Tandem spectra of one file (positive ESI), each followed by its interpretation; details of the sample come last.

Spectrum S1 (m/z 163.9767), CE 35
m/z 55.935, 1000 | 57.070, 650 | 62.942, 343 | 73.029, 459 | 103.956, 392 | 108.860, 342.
Reads as inorganic or metal-containing ion. This scan alone may not settle the call. RT 7.2 min.

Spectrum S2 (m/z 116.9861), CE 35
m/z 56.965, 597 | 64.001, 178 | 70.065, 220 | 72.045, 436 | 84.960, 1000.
Reads as inorganic or metal-containing ion. This scan alone may not settle the call. RT 7.1 min.

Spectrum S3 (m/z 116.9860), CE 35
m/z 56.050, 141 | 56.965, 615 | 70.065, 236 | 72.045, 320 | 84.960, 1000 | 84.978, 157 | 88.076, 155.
Reads as inorganic or metal-containing ion. This scan alone may not settle the call. RT 7.2 min.

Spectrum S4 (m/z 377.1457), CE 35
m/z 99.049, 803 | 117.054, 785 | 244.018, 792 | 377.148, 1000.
Tentative composition C17H21N4O6+. RT 7.2 min.

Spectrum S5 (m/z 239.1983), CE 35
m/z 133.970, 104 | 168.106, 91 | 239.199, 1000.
Reads as siloxane background ion. This scan alone may not settle the call. RT 7.1 min.

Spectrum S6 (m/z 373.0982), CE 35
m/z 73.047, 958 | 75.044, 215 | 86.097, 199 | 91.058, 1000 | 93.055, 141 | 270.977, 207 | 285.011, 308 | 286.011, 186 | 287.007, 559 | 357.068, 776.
Reads as siloxane background ion. RT 7.1 min.

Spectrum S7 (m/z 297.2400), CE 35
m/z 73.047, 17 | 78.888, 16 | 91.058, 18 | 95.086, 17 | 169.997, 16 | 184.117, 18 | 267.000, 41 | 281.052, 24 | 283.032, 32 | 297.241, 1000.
Composition C16H34NaO3+; not identified further. This ion alone may not settle the call. RT 7.1 min.

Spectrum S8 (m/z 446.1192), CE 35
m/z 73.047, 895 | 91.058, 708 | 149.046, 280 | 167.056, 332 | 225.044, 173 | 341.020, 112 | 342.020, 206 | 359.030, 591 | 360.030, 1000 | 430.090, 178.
Reads as siloxane background ion. RT 7.1 min.

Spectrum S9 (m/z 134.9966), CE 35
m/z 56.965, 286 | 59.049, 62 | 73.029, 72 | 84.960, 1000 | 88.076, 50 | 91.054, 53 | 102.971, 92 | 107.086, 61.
Likely calcium adduct ion: CaC2H7O4+. The spectrum may be mixed. RT 7.2 min.

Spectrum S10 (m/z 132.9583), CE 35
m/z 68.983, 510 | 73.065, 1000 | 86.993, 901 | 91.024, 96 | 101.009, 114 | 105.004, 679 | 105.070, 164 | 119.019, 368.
No formula scored well. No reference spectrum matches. The spectrum may be mixed. RT 7.2 min.

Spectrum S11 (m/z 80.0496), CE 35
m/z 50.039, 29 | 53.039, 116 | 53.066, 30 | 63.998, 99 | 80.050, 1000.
Composition C5H6N+; not identified further. RT 7.2 min.

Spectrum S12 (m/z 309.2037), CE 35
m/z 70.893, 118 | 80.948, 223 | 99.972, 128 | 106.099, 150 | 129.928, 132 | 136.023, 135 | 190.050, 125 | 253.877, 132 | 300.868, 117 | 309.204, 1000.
Composition C16H30NaO4+; not identified further. This ion alone may not settle the call. Much of the strong signal is not assigned to this ion. RT 7.1 min.

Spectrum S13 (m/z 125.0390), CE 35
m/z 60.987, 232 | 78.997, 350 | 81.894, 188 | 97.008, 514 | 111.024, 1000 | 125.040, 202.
Likely aluminium adduct ion: AlC2H10O4+. RT 7.1 min.

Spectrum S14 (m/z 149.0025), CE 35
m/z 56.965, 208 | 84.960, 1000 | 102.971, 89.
Likely calcium adduct ion: CaC5H5N2O+. The spectrum may be mixed. RT 7.1 min.

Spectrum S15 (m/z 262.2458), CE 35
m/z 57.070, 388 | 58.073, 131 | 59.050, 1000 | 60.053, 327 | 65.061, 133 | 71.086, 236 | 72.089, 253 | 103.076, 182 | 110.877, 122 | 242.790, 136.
C15H33O3+; most likely C15H32O3 as [M+H]+. No structure assigned. The selected precursor is its M+1 isotope peak. RT 7.1 min.

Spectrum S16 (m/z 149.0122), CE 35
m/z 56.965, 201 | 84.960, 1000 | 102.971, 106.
Likely calcium adduct ion: CaC3H9O4+. The spectrum may be mixed. RT 7.2 min.

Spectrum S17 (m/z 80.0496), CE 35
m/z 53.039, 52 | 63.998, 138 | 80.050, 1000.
Tentative composition C5H6N+. RT 7.1 min.

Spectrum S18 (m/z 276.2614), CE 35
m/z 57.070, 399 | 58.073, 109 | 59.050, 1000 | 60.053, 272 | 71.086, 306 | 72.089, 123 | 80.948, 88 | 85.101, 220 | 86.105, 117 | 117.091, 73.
C16H35O3+; most likely C16H34O3 as [M+H]+. No structure assigned. The selected precursor is its M+1 isotope peak. RT 7.1 min.

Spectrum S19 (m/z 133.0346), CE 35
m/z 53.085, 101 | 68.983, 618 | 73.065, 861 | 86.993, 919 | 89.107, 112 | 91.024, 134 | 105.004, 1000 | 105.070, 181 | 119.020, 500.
Likely magnesium adduct ion: MgC3H9O4+. RT 7.2 min.

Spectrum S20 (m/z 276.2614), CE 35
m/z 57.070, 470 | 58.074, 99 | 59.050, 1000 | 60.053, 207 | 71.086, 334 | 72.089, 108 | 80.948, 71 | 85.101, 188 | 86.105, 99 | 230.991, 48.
C16H35O3+; most likely C16H34O3 as [M+H]+. No structure assigned. The selected precursor is its M+1 isotope peak. RT 7.2 min.

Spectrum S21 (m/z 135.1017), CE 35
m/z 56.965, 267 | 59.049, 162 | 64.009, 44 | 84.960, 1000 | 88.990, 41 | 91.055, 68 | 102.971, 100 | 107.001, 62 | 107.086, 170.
Tentative composition C6H15O3+. Much of the strong signal is not assigned to this ion. The spectrum may be mixed. RT 7.2 min.

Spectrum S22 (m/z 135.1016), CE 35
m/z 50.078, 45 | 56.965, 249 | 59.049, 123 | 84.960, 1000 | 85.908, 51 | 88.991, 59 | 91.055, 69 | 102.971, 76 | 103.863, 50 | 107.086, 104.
Tentative composition C6H15O3+. Much of the strong signal is not assigned to this ion. The spectrum may be mixed. RT 7.3 min.

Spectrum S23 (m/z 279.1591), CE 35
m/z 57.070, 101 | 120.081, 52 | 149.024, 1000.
[M+H]+ of C16H22O4; probably Dibutyl phthalate, CCCCOC(=O)c1ccccc1C(=O)OCCCC or a near isomer. Class: Benzene and substituted derivatives. RT 7.2 min.
Chance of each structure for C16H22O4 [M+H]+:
  82% Dibutyl phthalate, CCCCOC(=O)c1ccccc1C(=O)OCCCC
  6% Diisobutyl phthalate, CC(C)COC(=O)c1ccccc1C(=O)OCC(C)C
  12% other
Annotated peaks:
  149.024 C8H5O3+
  57.070 C4H9+

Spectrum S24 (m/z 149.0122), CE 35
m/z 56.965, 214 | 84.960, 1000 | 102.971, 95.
Likely calcium adduct ion: CaC3H9O4+. The spectrum may be mixed. RT 7.1 min.

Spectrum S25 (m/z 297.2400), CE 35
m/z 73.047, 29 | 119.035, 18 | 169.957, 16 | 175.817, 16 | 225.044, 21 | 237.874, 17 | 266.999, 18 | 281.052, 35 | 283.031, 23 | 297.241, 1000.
Reads as siloxane background ion. This scan alone may not settle the call. RT 7.3 min.

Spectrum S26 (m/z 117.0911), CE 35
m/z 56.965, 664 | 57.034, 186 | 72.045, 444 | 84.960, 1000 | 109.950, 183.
C6H13O2+; most likely C6H12O2 as [M+H]+. No structure assigned. Much of the strong signal is not assigned to this ion. The spectrum may be mixed. RT 7.1 min.

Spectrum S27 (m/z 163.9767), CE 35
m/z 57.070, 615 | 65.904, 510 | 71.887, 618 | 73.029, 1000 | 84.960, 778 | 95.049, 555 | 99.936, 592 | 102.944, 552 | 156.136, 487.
Likely iron adduct ion: FeC3H8O4+. This scan alone may not settle the call. RT 7.3 min.

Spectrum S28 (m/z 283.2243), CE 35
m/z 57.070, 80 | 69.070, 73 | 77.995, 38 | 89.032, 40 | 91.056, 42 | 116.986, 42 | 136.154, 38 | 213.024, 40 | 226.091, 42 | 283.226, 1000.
Composition C15H32NaO3+; not identified further. This ion alone may not settle the call. RT 7.2 min.

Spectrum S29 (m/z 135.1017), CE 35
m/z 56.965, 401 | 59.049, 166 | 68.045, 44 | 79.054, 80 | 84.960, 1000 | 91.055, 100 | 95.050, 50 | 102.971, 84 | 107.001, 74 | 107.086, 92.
Tentative composition C6H15O3+. Much of the strong signal is not assigned to this ion. The spectrum may be mixed. RT 7.1 min.

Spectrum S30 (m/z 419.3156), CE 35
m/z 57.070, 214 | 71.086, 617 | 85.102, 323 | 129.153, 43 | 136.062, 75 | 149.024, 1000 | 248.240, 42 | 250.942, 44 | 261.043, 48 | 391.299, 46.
Tentative formulas, best first: C26H43O4+ (68% of fragment height). The first would be C26H42O4 as [M+H]+. Under C26H43O4+: fragments: 149.024 C8H5O3+, 85.102 C6H13+, 71.086 C5H11+, 57.070 C4H9+. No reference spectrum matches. RT 7.2 min.

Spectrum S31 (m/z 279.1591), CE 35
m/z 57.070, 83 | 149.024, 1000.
[M+H]+ of C16H22O4; probably Dibutyl phthalate, CCCCOC(=O)c1ccccc1C(=O)OCCCC or a near isomer. Class: Benzene and substituted derivatives. RT 7.1 min.
Chance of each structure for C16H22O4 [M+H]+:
  82% Dibutyl phthalate, CCCCOC(=O)c1ccccc1C(=O)OCCCC
  6% Diisobutyl phthalate, CC(C)COC(=O)c1ccccc1C(=O)OCC(C)C
  12% other
Annotated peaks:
  149.024 C8H5O3+
  57.070 C4H9+

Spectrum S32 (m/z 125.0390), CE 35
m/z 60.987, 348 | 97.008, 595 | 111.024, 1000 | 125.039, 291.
Likely aluminium adduct ion: AlC2H10O4+. This scan alone may not settle the call. RT 7.2 min.

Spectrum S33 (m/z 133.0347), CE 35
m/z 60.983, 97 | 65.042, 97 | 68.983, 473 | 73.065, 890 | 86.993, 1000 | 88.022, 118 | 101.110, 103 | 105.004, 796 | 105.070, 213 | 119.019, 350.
Likely magnesium adduct ion: MgC3H9O4+. The spectrum may be mixed. RT 7.1 min.

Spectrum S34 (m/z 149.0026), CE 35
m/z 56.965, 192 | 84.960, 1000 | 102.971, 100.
Likely calcium adduct ion: CaC5H5N2O+. The spectrum may be mixed. RT 7.2 min.

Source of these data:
Organism or sample type: Vibrio cholerae
Instrument: Thermo Fusion Orbitrap
Strain: N16961 background
Method: rp pos
Material: bacterial cells
Sample: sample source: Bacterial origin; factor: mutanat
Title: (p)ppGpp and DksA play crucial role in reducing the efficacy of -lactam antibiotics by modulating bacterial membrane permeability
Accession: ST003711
